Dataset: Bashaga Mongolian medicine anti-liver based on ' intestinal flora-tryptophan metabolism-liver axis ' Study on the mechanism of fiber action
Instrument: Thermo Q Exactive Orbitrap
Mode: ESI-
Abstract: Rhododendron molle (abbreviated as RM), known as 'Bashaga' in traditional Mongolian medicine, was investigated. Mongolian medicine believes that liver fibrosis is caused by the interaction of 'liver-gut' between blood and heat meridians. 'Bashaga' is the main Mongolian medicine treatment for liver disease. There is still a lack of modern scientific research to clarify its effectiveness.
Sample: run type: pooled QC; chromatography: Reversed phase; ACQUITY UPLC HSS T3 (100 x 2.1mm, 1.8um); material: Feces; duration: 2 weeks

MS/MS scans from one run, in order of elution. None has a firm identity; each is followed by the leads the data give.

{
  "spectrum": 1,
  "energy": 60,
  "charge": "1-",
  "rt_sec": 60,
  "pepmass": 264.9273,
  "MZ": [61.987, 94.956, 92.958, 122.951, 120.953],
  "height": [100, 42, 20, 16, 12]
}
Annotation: Reads as inorganic or metal-containing ion.

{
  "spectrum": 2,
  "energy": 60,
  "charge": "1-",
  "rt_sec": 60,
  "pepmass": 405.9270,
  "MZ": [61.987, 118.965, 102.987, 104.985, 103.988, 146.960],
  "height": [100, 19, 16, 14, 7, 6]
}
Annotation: Reads as inorganic or metal-containing ion.

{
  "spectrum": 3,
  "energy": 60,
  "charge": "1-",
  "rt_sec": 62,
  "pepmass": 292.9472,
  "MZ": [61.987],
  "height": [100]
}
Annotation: Reads as inorganic or metal-containing ion.

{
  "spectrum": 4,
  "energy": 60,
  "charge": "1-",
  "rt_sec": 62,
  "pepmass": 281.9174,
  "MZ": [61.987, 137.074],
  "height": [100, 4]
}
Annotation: Reads as inorganic or metal-containing ion.

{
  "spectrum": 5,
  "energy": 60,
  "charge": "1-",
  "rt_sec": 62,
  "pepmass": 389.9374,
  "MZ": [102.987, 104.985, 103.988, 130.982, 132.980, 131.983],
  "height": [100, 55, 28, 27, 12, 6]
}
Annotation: Reads as inorganic or metal-containing ion.

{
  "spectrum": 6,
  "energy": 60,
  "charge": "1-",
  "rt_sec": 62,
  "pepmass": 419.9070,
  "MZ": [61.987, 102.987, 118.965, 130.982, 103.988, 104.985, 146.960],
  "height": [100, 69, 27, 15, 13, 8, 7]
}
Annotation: Reads as inorganic or metal-containing ion.

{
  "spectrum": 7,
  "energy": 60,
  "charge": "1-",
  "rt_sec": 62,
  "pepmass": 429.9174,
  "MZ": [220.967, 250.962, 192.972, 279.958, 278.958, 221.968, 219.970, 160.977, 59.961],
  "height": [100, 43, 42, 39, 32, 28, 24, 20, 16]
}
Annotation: Reads as inorganic or metal-containing ion.

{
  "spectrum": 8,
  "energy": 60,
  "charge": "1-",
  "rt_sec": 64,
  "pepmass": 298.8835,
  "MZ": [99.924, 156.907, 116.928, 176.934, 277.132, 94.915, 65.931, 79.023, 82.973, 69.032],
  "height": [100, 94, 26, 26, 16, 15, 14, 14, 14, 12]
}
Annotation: Reads as inorganic or metal-containing ion.

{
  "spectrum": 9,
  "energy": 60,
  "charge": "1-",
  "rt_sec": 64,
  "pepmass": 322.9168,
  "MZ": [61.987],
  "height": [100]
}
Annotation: Reads as inorganic or metal-containing ion.

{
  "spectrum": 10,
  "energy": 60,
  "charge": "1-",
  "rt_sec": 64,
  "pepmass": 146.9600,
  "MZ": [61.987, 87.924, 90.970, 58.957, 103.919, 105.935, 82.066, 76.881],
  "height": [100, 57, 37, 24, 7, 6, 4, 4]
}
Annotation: Reads as inorganic or metal-containing ion.

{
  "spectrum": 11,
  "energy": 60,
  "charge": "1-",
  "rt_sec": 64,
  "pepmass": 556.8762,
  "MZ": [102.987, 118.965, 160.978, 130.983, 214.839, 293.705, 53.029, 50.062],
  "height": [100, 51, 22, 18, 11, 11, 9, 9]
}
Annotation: Reads as inorganic or metal-containing ion.

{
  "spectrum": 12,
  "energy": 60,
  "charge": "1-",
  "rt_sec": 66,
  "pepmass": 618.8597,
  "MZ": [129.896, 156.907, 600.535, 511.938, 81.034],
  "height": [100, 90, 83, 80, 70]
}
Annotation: Reads as inorganic or metal-containing ion.

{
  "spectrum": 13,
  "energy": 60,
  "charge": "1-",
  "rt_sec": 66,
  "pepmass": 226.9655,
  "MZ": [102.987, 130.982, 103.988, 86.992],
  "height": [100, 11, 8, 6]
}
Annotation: Reads as inorganic or metal-containing ion.

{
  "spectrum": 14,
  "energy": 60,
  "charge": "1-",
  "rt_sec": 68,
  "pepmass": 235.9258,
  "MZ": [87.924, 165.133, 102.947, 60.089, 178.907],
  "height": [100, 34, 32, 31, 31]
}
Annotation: Reads as inorganic or metal-containing ion.

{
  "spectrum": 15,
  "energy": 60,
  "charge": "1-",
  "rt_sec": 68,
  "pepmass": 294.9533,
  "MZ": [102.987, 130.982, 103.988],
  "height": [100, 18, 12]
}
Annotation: Reads as inorganic or metal-containing ion.
